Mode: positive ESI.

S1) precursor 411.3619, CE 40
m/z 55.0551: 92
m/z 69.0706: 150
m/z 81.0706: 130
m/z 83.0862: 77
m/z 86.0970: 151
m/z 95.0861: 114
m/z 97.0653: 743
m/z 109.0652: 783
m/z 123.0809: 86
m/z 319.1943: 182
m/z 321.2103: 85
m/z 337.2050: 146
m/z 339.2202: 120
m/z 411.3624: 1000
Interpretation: Fragments with one fitting formula: 123.0809 C8H11O+, 109.0652 C7H9O+, 97.0653 C6H9O+, 95.0861 C7H11+, 86.0970 C5H12N+, 83.0862 C6H11+, 81.0706 C6H9+, 69.0706 C5H9+, 55.0551 C4H7+. No formula scored well. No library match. Eluted at 7.3 min.

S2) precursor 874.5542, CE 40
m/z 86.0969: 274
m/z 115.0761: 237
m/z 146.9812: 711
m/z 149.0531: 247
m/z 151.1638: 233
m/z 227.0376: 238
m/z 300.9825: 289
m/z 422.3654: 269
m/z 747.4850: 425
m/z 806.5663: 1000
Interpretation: Fragments with one fitting formula: 115.0761 C6H11O2+, 86.0969 C5H12N+. No formula scored well. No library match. Eluted at 7.3 min.

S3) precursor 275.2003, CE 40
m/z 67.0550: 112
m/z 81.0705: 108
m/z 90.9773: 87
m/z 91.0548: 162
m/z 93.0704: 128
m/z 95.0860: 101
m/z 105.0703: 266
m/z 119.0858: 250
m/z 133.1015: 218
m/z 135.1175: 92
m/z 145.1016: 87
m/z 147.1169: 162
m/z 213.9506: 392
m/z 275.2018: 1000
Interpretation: The ion is C18H27O2+. Likely class: Fatty Acyls. Estimated probability 1.00. Eluted at 7.3 min.
Peak assignments: 67.0550: C5H7+ | 81.0705: C6H9+ loss of C12H18O2 | 91.0548: C7H7+ loss of C11H20O2 | 93.0704: C7H9+ loss of C11H18O2 | 95.0860: C7H11+ loss of C11H16O2 | 105.0703: C8H9+ loss of C10H18O2 | 119.0858: C9H11+ loss of C9H16O2 | 133.1015: C10H13+ loss of C8H14O2 | 135.1175: C10H15+ loss of C8H12O2 | 145.1016: C11H13+ loss of C7H14O2 | 147.1169: C11H15+ loss of C7H12O2 | 275.2018: precursor

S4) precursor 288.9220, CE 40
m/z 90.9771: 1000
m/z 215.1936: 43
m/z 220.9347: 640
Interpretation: Reads as inorganic or metal-containing ion. This scan alone may not settle the call. Estimated probability 0.78. The spectrum may be mixed. Eluted at 7.3 min.

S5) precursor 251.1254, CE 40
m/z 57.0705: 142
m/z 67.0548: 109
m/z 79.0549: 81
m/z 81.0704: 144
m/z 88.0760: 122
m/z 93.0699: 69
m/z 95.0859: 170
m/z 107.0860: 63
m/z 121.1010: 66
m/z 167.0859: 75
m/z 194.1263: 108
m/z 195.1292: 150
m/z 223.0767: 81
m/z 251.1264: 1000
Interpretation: Best ion formula, uncertain: C12H20NaO4+. The spectrum may be mixed. Eluted at 7.3 min.

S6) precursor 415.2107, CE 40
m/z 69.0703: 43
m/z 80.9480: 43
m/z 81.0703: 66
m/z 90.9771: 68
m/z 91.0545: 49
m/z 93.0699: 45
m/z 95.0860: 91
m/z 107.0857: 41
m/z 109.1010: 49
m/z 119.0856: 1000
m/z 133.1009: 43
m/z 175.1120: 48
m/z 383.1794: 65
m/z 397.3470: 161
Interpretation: Best ion formula, uncertain: C24H31O6+. Estimated probability 0.61. The spectrum may be mixed. Eluted at 7.3 min.
Possible structures for C24H32O7 [M+H-H2O]+ (probability): Gelomulide O, CC(=O)OC1CC(OC(C)=O)C2(C)C(CCC34OC3C3=C(C)C(=O)OC3CC42)C1(C)C (0.22) | other (0.78)
Peak assignments: 69.0703: C5H9+ | 81.0703: C6H9+ | 91.0545: C7H7+ | 93.0699: C7H9+ | 95.0860: C7H11+ | 107.0857: C8H11+ | 109.1010: C8H13+ | 119.0856: C9H11+ | 133.1009: C10H13+ | 175.1120: C12H15O+

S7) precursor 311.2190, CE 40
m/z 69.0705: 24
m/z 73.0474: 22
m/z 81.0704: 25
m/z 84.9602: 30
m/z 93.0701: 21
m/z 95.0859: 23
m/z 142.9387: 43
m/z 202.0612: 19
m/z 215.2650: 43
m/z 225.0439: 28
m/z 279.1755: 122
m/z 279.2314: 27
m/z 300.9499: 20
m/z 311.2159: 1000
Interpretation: Fragments with one fitting formula: 95.0859 C7H11+, 93.0701 C7H9+, 81.0704 C6H9+, 69.0705 C5H9+. No formula scored well. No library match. The spectrum may be mixed. Eluted at 7.3 min.

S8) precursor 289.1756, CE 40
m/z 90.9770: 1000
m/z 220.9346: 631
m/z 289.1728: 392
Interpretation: Reads as inorganic or metal-containing ion. This scan alone may not settle the call. Estimated probability 0.78. The spectrum may be mixed. Eluted at 7.3 min.

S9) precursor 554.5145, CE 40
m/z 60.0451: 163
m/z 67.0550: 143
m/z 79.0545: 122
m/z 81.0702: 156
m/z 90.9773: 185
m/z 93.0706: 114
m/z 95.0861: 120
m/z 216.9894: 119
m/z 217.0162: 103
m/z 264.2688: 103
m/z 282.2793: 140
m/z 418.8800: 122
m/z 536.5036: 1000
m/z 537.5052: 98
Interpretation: Likely the lipid Cer 34:1;O3 (C34H67NO4, [M+H]+). Estimated probability 0.83. Eluted at 7.3 min.
Peak assignments: 60.0451: C2H6NO+ | 67.0550: C5H7+ | 79.0545: C6H7+ | 81.0702: C6H9+ | 93.0706: C7H9+ | 95.0861: C7H11+ | 264.2688: C18H34N+ | 282.2793: C18H36NO+ | 536.5036: C34H66NO3+ loss of H2O

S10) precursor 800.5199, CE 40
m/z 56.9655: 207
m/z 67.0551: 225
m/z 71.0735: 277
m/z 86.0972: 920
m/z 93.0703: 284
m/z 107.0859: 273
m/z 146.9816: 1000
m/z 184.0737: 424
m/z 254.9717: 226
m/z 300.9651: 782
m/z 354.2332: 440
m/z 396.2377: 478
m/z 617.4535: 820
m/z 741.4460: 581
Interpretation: Tentatively the lipid PC 36:6 (C44H76NO8P, [M+Na]+). Another ion of the same compound would help confirm this. Estimated probability 0.69. Eluted at 7.3 min.
Peak assignments: 67.0551: C5H7+ | 86.0972: C5H12N+ | 93.0703: C7H9+ | 107.0859: C8H11+ | 146.9816: C2H5NaO4P+ | 741.4460: C41H67NaO8P+ loss of C3H9N

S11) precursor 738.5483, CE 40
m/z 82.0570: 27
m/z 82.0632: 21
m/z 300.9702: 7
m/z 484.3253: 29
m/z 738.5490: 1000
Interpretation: Likely the lipid HexCer 34:1;O3 (C40H77NO9, [M+Na]+). This scan alone may not settle the call. Estimated probability 0.78. Eluted at 7.3 min.
Peak assignments: 82.0632: C3H9NNa+ | 484.3253: C24H47NNaO7+ | 738.5490: precursor

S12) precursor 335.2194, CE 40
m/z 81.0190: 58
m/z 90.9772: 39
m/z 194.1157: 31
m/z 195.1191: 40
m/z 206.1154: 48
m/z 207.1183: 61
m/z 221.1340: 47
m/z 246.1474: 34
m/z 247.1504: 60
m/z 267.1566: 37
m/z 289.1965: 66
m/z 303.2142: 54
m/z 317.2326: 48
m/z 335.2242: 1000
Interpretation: Losses from the precursor: C5H8 to 267.1566. No formula scored well. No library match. The spectrum may be mixed. Eluted at 7.3 min.

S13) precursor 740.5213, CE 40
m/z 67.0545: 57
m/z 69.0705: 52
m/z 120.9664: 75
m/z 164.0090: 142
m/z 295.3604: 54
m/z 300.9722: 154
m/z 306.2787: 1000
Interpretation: [M+H]+ of C41H74NO8P; a weak lead is LNAPE 18:2/N-18:2, CCCCCC=CCC=CCCCCCCCC(=O)NCCOP(=O)(O)OCC(O)COC(=O)CCCCCCCC=CCC=CCCCCC or something close to it. Estimated probability 0.52. Eluted at 7.3 min.
Possible structures for C41H74NO8P [M+H]+ (probability): LNAPE 18:2/N-18:2, CCCCCC=CCC=CCCCCCCCC(=O)NCCOP(=O)(O)OCC(O)COC(=O)CCCCCCCC=CCC=CCCCCC (0.52) | other (0.48)
Peak assignments: 67.0545: C5H7+ | 69.0705: C5H9+ | 306.2787: C20H36NO+

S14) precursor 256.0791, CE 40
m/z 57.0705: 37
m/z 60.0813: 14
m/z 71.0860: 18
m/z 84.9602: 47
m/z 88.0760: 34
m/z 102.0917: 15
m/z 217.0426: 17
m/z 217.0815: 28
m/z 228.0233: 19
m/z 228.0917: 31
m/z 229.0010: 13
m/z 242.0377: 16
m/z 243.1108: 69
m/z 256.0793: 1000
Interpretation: Fragments with one fitting formula: 102.0917 C5H12NO+, 88.0760 C4H10NO+, 71.0860 C5H11+, 60.0813 C3H10N+, 57.0705 C4H9+. No formula scored well. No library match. Eluted at 7.3 min.

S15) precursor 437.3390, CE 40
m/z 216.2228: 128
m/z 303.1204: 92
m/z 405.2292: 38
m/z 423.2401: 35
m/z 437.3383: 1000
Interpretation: The ion is C28H46NaO2+. Another ion of the same compound would help confirm this. The spectrum may be mixed. Eluted at 7.3 min.

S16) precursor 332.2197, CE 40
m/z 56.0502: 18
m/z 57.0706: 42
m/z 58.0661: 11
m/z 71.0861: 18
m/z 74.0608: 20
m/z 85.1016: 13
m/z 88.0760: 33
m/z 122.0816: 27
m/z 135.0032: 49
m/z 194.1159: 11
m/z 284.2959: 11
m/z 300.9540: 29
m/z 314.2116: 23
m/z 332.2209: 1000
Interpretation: Fragments with one fitting formula: 122.0816 C4H12NO3+, 88.0760 C4H10NO+, 85.1016 C6H13+, 74.0608 C3H8NO+, 71.0861 C5H11+, 57.0706 C4H9+, 56.0502 C3H6N+. No formula scored well. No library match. Eluted at 7.3 min.

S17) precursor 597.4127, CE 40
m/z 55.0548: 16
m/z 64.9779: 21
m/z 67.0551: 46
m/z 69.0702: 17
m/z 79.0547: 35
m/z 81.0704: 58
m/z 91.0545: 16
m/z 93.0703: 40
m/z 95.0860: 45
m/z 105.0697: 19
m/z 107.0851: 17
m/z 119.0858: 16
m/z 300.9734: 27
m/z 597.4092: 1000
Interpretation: Fragments with one fitting formula: 119.0858 C9H11+, 105.0697 C8H9+, 95.0860 C7H11+, 93.0703 C7H9+, 91.0545 C7H7+, 81.0704 C6H9+, 79.0547 C6H7+, 69.0702 C5H9+, 67.0551 C5H7+, 55.0548 C4H7+. Candidate ion formulas, none certain: C35H58NaO6+, score 0.09; C37H57O6+, score 0.09. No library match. Eluted at 7.3 min.

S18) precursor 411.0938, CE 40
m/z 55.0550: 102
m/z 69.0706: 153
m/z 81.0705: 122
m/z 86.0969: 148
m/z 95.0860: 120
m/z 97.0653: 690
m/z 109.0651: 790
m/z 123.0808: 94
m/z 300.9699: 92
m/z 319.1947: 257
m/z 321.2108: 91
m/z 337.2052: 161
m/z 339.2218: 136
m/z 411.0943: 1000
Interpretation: Fragments with one fitting formula: 123.0808 C8H11O+, 109.0651 C7H9O+, 97.0653 C6H9O+, 95.0860 C7H11+, 86.0969 C5H12N+, 81.0705 C6H9+, 69.0706 C5H9+, 55.0550 C4H7+. No formula scored well. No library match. The spectrum may be mixed. Eluted at 7.3 min.

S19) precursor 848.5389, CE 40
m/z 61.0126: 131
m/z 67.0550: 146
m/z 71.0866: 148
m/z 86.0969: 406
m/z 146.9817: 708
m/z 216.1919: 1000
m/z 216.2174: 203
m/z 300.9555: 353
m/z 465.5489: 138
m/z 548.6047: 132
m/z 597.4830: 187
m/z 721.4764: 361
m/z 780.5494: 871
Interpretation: Fragments with one fitting formula: 86.0969 C5H12N+, 67.0550 C5H7+. No formula scored well. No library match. Eluted at 7.3 min.

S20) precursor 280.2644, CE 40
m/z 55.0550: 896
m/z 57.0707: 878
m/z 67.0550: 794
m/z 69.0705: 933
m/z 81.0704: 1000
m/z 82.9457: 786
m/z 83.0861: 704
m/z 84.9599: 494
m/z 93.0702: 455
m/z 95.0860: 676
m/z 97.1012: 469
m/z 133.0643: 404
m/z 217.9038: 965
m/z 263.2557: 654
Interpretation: Tentatively the lipid SPB 18:2;O2 (C18H35NO2, [M+H-H2O]+). This scan alone may not settle the call. Estimated probability 0.62. Eluted at 7.3 min.
Peak assignments: 55.0550: C4H7+ | 57.0707: C4H9+ | 67.0550: C5H7+ | 69.0705: C5H9+ | 81.0704: C6H9+ loss of C12H25NO | 83.0861: C6H11+ loss of C12H23NO | 93.0702: C7H9+ loss of C11H25NO | 95.0860: C7H11+ loss of C11H23NO | 97.1012: C7H13+ loss of C11H21NO

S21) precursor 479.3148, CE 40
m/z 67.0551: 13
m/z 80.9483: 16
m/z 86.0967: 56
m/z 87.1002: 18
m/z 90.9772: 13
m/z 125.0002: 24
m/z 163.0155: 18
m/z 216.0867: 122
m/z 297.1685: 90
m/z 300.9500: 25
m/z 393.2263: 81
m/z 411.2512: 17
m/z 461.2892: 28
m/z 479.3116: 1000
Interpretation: Fragments with one fitting formula: 86.0967 C5H12N+, 67.0551 C5H7+. No formula scored well. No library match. Eluted at 7.3 min.

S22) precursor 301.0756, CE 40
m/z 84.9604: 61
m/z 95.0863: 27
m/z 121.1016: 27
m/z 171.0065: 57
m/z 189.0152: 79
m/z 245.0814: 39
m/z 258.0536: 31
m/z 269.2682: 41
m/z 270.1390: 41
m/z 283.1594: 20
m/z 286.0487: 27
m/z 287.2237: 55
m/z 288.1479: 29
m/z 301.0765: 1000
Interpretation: Fragments with one fitting formula: 121.1016 C9H13+, 95.0863 C7H11+. No formula scored well. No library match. The spectrum may be mixed. Eluted at 7.3 min.

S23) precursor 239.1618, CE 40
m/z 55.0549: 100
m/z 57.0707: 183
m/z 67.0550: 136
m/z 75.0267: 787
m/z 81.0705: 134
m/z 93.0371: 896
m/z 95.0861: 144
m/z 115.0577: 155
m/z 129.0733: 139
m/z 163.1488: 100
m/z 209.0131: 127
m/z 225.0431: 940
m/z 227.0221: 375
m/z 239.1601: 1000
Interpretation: Fragments with one fitting formula: 57.0707 C4H9+, 55.0549 C4H7+. No formula scored well. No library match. The spectrum may be mixed. Eluted at 7.3 min.

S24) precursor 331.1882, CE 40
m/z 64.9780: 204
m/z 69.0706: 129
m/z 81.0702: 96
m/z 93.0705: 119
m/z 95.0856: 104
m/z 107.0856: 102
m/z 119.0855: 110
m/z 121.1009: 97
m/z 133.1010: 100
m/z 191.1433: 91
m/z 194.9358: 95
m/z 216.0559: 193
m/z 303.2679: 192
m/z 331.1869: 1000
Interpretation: Fragments with one fitting formula: 133.1010 C10H13+, 121.1009 C9H13+, 119.0855 C9H11+, 107.0856 C8H11+, 95.0856 C7H11+, 93.0705 C7H9+, 81.0702 C6H9+, 69.0706 C5H9+. No formula scored well. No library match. The spectrum may be mixed. Eluted at 7.3 min.

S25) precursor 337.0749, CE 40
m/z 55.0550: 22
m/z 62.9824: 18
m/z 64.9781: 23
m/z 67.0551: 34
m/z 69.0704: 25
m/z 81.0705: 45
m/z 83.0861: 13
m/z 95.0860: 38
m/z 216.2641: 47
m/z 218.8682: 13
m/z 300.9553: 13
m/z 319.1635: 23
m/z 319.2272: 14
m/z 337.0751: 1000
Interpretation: Fragments with one fitting formula: 95.0860 C7H11+, 83.0861 C6H11+, 81.0705 C6H9+, 69.0704 C5H9+, 67.0551 C5H7+, 55.0550 C4H7+. No formula scored well. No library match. The spectrum may be mixed. Eluted at 7.3 min.

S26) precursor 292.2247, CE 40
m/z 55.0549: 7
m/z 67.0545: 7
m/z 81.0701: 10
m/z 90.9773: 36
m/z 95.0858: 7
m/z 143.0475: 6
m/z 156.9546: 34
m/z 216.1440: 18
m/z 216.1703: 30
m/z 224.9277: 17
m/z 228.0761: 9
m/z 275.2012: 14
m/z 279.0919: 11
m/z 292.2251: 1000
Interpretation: Fragments with one fitting formula: 95.0858 C7H11+, 81.0701 C6H9+, 67.0545 C5H7+, 55.0549 C4H7+. No formula scored well. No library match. Eluted at 7.3 min.

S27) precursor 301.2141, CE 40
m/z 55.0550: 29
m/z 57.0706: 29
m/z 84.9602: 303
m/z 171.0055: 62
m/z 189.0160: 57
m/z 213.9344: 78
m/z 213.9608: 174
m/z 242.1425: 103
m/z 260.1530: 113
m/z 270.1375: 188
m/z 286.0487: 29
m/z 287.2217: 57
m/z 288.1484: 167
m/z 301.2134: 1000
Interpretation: The ion is C18H30NaO2+. Another ion of the same compound would help confirm this. The spectrum may be mixed. Eluted at 7.3 min.

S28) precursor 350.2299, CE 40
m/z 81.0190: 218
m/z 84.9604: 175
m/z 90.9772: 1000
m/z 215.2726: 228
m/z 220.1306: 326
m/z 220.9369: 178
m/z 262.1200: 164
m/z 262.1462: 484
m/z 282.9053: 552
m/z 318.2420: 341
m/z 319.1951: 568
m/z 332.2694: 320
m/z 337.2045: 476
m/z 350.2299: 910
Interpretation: Best ion formula, uncertain: C18H33NNaO4+. Another ion of the same compound would help confirm this. The spectrum may be mixed. Eluted at 7.4 min.

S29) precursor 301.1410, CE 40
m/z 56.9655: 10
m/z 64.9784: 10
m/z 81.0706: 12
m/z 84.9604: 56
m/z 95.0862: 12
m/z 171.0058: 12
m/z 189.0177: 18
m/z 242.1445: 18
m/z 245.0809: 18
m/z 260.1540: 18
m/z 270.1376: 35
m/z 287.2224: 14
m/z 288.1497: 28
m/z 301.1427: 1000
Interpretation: Best ion formula, uncertain: C16H22NaO4+. This scan alone may not settle the call. Eluted at 7.4 min.

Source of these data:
Sample origin: Triticum aestivum
Instrument: Thermo Q Exactive HF-X Orbitrap
Run details: material: grain; method: positive polarity, C18; strain: Zhengmai 7698; extract: 80% methanol; sample source: wheat grains; cultivar: ZM7698
Data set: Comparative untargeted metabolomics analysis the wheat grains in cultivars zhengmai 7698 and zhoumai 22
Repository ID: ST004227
